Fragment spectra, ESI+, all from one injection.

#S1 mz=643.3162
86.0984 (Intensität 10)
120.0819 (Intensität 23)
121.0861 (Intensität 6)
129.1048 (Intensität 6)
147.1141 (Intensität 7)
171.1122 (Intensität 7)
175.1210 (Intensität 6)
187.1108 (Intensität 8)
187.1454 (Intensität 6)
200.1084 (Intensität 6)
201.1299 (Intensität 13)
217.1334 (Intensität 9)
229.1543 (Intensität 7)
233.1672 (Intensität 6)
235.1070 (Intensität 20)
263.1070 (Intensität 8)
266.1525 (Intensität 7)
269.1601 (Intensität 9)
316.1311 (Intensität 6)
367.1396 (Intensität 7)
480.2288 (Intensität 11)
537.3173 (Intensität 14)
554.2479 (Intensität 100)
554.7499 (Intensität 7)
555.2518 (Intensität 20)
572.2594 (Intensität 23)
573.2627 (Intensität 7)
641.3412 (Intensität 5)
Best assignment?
Fragments with one fitting formula: 86.0984 C5H12N+. Retention time: 4.0 min.

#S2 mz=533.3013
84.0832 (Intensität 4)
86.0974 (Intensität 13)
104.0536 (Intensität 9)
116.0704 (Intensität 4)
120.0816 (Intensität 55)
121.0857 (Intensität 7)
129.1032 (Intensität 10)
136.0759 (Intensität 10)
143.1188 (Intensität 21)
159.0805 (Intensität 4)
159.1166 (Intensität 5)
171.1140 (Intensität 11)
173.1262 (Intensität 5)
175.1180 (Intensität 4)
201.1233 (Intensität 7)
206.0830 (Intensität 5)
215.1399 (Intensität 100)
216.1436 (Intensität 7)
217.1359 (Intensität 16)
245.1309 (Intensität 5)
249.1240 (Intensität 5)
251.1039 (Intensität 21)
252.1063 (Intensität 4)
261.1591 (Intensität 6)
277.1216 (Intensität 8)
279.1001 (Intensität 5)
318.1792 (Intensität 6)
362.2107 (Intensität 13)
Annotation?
Fragments with one fitting formula: 86.0974 C5H12N+. Retention time: 3.8 min.

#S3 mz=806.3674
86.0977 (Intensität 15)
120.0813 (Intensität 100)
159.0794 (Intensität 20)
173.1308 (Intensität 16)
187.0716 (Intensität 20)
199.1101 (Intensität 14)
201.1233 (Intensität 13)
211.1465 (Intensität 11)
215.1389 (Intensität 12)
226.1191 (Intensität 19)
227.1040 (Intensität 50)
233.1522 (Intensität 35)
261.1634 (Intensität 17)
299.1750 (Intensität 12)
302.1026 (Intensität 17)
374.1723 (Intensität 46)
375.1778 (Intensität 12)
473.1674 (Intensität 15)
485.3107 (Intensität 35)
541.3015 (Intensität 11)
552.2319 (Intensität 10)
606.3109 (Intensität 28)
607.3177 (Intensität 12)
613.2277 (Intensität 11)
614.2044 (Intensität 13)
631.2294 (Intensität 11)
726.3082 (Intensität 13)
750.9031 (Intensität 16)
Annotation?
Fragments with one fitting formula: 86.0977 C5H12N+. Often a marker: 86.0977 (leucine or isoleucine immonium); isomers are possible. Retention time: 4.2 min.

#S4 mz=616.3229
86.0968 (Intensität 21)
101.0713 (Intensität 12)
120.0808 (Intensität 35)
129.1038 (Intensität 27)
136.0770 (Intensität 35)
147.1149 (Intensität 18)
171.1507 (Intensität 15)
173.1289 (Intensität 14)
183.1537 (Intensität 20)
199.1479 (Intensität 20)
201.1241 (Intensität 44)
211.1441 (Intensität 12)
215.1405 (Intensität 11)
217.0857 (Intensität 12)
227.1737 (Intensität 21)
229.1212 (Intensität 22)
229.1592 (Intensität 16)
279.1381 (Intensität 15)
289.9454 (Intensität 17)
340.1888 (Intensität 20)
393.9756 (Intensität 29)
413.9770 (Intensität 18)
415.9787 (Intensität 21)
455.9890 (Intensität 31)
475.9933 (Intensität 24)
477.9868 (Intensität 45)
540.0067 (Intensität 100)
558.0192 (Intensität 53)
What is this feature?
Fragments with one fitting formula: 101.0713 C4H9N2O+, 86.0968 C5H12N+. Often a marker: 86.0968 (leucine or isoleucine immonium); isomers are possible. Retention time: 3.8 min.

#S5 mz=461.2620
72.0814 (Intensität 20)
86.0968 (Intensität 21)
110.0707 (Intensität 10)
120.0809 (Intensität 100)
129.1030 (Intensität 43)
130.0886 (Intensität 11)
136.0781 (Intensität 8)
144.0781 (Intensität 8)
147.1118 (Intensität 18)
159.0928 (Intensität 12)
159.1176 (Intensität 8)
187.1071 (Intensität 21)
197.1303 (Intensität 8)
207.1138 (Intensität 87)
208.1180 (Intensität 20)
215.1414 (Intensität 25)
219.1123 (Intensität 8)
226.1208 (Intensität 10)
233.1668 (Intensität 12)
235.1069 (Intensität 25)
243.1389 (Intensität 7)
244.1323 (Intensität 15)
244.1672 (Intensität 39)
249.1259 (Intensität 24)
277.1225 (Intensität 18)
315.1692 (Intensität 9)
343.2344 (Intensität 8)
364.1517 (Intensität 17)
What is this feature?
Fragments with one fitting formula: 159.1176 C12H15+, 86.0968 C5H12N+, 72.0814 C4H10N+. Often a marker: 86.0968 (leucine or isoleucine immonium); isomers are possible. Retention time: 3.8 min.

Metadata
Source: Mus musculus
MS platform: impact
Preparation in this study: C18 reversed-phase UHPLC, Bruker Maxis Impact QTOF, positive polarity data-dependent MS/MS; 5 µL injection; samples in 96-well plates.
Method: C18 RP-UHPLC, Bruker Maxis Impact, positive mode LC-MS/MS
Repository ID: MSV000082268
